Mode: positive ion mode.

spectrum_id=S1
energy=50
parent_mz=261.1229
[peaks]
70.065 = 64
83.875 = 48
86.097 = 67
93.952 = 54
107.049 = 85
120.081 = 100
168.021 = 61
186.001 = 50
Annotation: [M+H]+ of C14H16N2O3; a weak lead is cyclo(tyrosyl-prolyl), O=C1NC(Cc2ccc(O)cc2)C(=O)N2CCCC12 or something close to it. (p = 0.64). Retention time: 1119 s.
Chance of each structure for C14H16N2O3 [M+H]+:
  cyclo(tyrosyl-prolyl), O=C1NC(Cc2ccc(O)cc2)C(=O)N2CCCC12 (0.33)
  cyclo(-L-Phe-D-6-Hyp), O=C1C(Cc2ccccc2)N=C(O)C2(O)CCCN12 (0.14)
  something else (0.53)

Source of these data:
Species: Escherichia coli
Mass spectrometer: Thermo Orbitrap Exploris 240
Run details: dose: 4x MIC; material: culture supernatant; time: 0 h; strain: clinical isolate
Study: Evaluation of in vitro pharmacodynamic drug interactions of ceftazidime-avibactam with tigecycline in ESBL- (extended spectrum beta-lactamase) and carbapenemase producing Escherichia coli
